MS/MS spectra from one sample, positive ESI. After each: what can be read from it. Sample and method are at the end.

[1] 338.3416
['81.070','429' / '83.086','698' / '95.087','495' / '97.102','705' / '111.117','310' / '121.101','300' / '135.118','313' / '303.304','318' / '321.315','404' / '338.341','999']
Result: Precursor loses NH3 to 321.315, H2O + NH3 to 303.304. Fragments with one fitting formula: 111.117 C8H15+, 97.102 C7H13+, 83.086 C6H11+, 81.070 C6H9+. No formula scored well. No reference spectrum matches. tR 9.2 min.

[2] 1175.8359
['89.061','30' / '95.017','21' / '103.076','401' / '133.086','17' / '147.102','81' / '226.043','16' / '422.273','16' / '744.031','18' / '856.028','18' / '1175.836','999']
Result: Fragments with one fitting formula: 147.102 C7H15O3+, 103.076 C5H11O2+, 89.061 C4H9O2+. No formula scored well. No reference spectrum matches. tR 9.1 min.

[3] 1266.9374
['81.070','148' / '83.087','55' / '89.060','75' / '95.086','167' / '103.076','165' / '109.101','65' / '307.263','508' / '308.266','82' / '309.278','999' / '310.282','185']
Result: Fragments with one fitting formula: 109.101 C8H13+, 103.076 C5H11O2+, 95.086 C7H11+, 89.060 C4H9O2+, 81.070 C6H9+. No formula scored well. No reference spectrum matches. tR 9.5 min.

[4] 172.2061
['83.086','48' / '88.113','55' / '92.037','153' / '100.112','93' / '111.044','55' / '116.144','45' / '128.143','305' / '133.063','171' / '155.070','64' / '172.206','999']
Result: Tentative composition C11H26N+. This scan alone may not settle the call. tR 9.5 min.

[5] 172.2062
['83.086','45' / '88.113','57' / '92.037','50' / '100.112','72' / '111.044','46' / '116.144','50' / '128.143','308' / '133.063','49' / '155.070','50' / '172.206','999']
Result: Ion C11H26N+, likely [M+H]+ of C11H25N; structure open. Class: Organonitrogen compounds. tR 9.1 min.
Assigned peaks: 83.086 = C6H11+ loss of C5H15N; 88.113 = C5H14N+ loss of C6H12; 100.112 = C6H14N+ loss of C5H12; 116.144 = C7H18N+ loss of C4H8; 128.143 = C8H18N+ loss of C3H8; 172.206 = precursor

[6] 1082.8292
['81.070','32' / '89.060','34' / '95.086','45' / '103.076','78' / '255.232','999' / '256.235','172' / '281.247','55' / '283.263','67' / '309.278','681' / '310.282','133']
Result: Tentative composition C58H116NO16+. tR 9.4 min.

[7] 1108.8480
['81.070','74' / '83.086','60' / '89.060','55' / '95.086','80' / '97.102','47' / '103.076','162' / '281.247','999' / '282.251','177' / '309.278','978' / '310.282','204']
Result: Fragments with one fitting formula: 103.076 C5H11O2+, 95.086 C7H11+, 89.060 C4H9O2+, 83.086 C6H11+, 81.070 C6H9+. No formula scored well. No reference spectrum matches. tR 9.5 min.

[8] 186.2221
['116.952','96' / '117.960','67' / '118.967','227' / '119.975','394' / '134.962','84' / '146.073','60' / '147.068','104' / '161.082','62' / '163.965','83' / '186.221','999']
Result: Tentative composition C12H28N+. May be an in-source fragment. tR 9.5 min.

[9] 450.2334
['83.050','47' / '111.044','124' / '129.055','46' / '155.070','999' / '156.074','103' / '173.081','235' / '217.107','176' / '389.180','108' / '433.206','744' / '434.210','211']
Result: Precursor loses NH3 to 433.206. Fragments with one fitting formula: 111.044 C6H7O2+. No formula scored well. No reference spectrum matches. tR 9.0 min.

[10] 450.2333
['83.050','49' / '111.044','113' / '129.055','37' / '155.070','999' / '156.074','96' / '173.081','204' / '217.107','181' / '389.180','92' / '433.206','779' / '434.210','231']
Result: Tentative composition C20H36NO10+. This ion alone may not settle the call. tR 9.5 min.

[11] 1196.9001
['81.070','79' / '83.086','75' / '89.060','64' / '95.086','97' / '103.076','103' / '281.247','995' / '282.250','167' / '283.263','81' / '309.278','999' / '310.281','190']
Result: Fragments with one fitting formula: 103.076 C5H11O2+, 95.086 C7H11+, 89.060 C4H9O2+, 83.086 C6H11+, 81.070 C6H9+. No formula scored well. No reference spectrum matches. tR 9.3 min.

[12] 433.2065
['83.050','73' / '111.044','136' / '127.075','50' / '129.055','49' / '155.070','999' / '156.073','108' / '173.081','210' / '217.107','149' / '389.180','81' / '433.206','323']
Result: Fragments with one fitting formula: 111.044 C6H7O2+, 83.050 C5H7O+. No formula scored well. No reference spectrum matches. tR 9.0 min.

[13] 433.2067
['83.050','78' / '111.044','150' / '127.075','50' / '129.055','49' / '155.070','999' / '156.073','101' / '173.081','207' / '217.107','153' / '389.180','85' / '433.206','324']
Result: Tentative composition C20H33O10+. This ion alone may not settle the call. tR 9.4 min.

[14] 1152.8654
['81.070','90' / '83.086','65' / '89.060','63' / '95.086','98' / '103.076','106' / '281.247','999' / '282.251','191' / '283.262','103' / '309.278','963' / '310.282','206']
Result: Fragments with one fitting formula: 103.076 C5H11O2+, 95.086 C7H11+, 89.060 C4H9O2+, 83.086 C6H11+, 81.070 C6H9+. No formula scored well. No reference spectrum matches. tR 9.5 min.

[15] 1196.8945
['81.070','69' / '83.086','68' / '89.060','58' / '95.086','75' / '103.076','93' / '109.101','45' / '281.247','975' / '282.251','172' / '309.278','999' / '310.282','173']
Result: Fragments with one fitting formula: 103.076 C5H11O2+, 95.086 C7H11+, 89.060 C4H9O2+, 83.086 C6H11+, 81.070 C6H9+. No formula scored well. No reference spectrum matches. tR 9.2 min.

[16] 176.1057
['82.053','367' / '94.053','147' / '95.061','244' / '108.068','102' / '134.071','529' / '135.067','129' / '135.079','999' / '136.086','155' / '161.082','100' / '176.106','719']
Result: Fragments with one fitting formula: 161.082 C7H13O4+, 135.067 C6H7N4+. No formula scored well. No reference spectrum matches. tR 9.5 min.

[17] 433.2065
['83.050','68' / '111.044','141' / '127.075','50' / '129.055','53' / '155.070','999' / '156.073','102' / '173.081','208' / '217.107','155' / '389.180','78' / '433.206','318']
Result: Fragments with one fitting formula: 111.044 C6H7O2+, 83.050 C5H7O+. No formula scored well. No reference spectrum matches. tR 9.1 min.

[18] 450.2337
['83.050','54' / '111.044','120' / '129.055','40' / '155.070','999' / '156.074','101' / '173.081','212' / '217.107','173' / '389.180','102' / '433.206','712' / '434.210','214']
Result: Ion C20H36NO10+, likely [2M+NH4]+ of C10H16O5; structure open. This ion alone may not settle the call. tR 8.9 min.
Assigned peaks: 83.050 = C5H7O+; 111.044 = C6H7O2+; 155.070 = C8H11O3+; 173.081 = C8H13O4+

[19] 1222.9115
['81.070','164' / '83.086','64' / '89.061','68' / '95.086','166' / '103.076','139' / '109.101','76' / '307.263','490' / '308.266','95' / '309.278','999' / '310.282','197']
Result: Fragments with one fitting formula: 109.101 C8H13+, 103.076 C5H11O2+, 95.086 C7H11+, 83.086 C6H11+, 81.070 C6H9+. No formula scored well. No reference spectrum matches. tR 9.5 min.

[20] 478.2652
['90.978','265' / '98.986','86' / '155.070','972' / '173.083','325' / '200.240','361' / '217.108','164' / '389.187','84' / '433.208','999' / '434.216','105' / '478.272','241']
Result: Precursor loses C2H7N to 433.208. Fragments with one fitting formula: 173.083 C9H9N4+. No formula scored well. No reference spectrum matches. tR 9.1 min.

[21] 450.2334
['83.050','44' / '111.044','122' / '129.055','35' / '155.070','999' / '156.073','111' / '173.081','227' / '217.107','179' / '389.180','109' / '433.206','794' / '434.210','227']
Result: Tentative composition C20H36NO10+. This ion alone may not settle the call. tR 9.2 min.

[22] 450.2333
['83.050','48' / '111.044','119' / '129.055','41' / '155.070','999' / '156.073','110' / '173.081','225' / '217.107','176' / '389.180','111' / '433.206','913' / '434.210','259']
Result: Tentative composition C20H36NO10+. This ion alone may not settle the call. tR 9.4 min.

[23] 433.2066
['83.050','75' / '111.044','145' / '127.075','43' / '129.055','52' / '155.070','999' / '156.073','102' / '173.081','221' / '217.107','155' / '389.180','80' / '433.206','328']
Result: Ion formula C20H33O10+; adduct and structure open. This ion alone may not settle the call. tR 9.2 min.

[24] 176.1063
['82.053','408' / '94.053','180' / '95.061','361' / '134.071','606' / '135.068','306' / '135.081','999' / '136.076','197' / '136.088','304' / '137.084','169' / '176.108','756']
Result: No formula scored well. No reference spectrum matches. tR 9.4 min.

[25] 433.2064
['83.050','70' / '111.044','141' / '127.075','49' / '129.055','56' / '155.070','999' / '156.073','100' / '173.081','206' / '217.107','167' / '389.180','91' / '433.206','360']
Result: Fragments with one fitting formula: 111.044 C6H7O2+, 83.050 C5H7O+. No formula scored well. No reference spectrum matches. tR 9.3 min.

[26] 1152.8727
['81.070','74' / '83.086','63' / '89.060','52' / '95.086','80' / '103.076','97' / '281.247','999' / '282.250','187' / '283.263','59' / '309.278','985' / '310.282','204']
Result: Fragments with one fitting formula: 103.076 C5H11O2+, 95.086 C7H11+, 89.060 C4H9O2+, 83.086 C6H11+, 81.070 C6H9+. No formula scored well. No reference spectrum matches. tR 9.4 min.

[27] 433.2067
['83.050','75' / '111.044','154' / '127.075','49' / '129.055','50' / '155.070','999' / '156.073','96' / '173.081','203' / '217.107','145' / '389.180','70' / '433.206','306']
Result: Tentative composition C20H33O10+. This ion alone may not settle the call. tR 9.5 min.

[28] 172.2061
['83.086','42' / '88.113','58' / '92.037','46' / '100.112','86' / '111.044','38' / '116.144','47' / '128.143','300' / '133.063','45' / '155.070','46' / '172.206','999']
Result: Ion C11H26N+, likely [M+H]+ of C11H25N; structure open. Class: Organonitrogen compounds. tR 9.2 min.
Assigned peaks: 83.086 = C6H11+ loss of C5H15N; 88.113 = C5H14N+ loss of C6H12; 100.112 = C6H14N+ loss of C5H12; 116.144 = C7H18N+ loss of C4H8; 128.143 = C8H18N+ loss of C3H8; 172.206 = precursor

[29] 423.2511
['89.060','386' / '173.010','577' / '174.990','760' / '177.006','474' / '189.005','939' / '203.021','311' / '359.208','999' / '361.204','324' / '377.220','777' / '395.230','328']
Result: Fragments with one fitting formula: 89.060 C4H9O2+. Often a marker: 89.060 (polyethylene glycol unit); isomers are possible. No formula scored well. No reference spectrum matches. tR 9.2 min.

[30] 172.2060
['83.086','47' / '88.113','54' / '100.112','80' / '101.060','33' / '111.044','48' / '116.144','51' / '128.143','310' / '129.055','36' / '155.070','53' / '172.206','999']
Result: Ion C11H26N+, likely [M+H]+ of C11H25N; structure open. Class: Organonitrogen compounds. tR 9.0 min.
Assigned peaks: 83.086 = C6H11+ loss of C5H15N; 88.113 = C5H14N+ loss of C6H12; 100.112 = C6H14N+ loss of C5H12; 116.144 = C7H18N+ loss of C4H8; 128.143 = C8H18N+ loss of C3H8; 172.206 = precursor

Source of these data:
Sample origin: Homo sapiens
Instrument: Q Exactive
Study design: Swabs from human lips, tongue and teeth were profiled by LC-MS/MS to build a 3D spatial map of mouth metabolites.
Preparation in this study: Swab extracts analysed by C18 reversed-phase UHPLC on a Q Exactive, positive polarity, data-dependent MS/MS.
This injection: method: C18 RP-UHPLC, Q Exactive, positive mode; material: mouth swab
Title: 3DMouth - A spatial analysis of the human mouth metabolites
